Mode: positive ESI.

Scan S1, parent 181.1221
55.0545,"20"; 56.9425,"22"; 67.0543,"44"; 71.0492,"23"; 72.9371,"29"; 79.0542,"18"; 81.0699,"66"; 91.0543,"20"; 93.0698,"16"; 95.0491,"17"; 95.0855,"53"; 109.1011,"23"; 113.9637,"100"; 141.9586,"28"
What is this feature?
Tentative composition C11H17O2+. Confidence 0.73. Elutes at 6 s.
Peak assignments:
  55.0545: C4H7+
  67.0543: C5H7+
  71.0492: C4H7O+
  79.0542: C6H7+
  81.0699: C6H9+
  91.0543: C7H7+ (C4H10O2 lost)
  93.0698: C7H9+ (C4H8O2 lost)
  95.0491: C6H7O+ (C5H10O lost)
  95.0855: C7H11+ (C4H6O2 lost)
  109.1011: C8H13+ (C3H4O2 lost)

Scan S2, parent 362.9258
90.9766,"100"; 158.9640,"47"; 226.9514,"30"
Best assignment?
Likely inorganic or metal-containing ion. Confidence 0.80. Elutes at 15 s.

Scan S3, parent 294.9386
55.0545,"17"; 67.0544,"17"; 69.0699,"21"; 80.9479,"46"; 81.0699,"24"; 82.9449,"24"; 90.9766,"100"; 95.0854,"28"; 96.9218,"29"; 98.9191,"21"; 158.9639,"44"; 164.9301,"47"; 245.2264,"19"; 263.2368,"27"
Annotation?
Low-mass fragments fit 81.0699 C6H9+, 69.0699 C5H9+, 67.0544 C5H7+, 55.0545 C4H7+. Elutes at 15 s.

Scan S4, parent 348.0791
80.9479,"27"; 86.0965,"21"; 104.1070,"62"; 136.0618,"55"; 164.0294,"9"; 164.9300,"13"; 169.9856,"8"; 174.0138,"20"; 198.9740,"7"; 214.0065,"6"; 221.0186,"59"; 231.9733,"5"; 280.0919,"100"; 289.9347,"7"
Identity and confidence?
Low-mass fragments fit 136.0618 C5H6N5+, 104.1070 C5H14NO+, 86.0965 C5H12N+. Possible markers: 136.0618 (protonated adenine), 104.1070 (choline), 86.0965 (leucine or isoleucine immonium). Elutes at 16 s.

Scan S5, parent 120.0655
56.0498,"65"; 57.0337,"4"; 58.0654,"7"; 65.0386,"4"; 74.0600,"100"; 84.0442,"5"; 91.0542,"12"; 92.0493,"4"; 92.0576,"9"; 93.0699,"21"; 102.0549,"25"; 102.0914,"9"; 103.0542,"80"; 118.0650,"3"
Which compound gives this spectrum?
[M+H]+ of C4H9NO3, probably threonine, CC(O)C(N)C(=O)O. Likely class: Carboxylic acids and derivatives. Confidence 0.77. Elutes at 19 s.
Ranked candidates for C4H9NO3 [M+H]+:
  threonine, CC(O)C(N)C(=O)O 0.77
  Homoserine, NC(CCO)C(=O)O 0.05
  something else 0.18
Peak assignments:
  56.0498: C3H6N+ (CH2O2 + H2O lost)
  57.0337: C3H5O+ (CH5NO2 lost)
  58.0654: C3H8N+ (CH2O3 lost)
  74.0600: C3H8NO+ (CH2O2 lost)
  84.0442: C4H6NO+ (2 H2O lost)
  102.0549: C4H8NO2+ (H2O lost)

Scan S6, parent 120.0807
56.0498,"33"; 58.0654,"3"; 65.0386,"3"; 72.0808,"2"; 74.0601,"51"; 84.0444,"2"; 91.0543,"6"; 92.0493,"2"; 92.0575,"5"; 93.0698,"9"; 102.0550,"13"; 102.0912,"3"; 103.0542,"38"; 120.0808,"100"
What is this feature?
The ion is C8H10N+. Confidence 1.00. Elutes at 20 s.
Peak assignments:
  56.0498: C3H6N+ (C5H4 lost)
  65.0386: C5H5+ (C3H5N lost)
  91.0543: C7H7+ (CH3N lost)
  92.0493: C6H6N+ (C2H4 lost)
  93.0698: C7H9+ (HCN lost)
  103.0542: C8H7+ (NH3 lost)
  120.0808: precursor

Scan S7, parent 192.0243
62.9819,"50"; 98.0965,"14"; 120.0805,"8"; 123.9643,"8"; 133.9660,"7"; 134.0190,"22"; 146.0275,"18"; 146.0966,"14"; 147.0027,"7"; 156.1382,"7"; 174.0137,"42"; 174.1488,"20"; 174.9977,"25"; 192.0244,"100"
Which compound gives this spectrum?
Precursor loses NH3 to 174.9977, H2O to 174.0137, CH3NO to 147.0027, C5H7NO3 to 62.9819. Elutes at 20 s.

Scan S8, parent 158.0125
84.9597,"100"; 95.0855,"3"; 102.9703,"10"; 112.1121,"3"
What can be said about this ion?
Likely inorganic or metal-containing ion. Confidence 0.80. Elutes at 20 s.

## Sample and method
Organism or sample type: Mus musculus
MS platform: Q Exactive
Preparation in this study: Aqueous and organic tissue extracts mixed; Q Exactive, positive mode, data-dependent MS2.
Material: oesophagus tissue
Extract: aqueous and organic extracts mixed
Method: Q Exactive, positive mode, ddMS2
Title: Mice GIMap Oesophagus Positive
MassIVE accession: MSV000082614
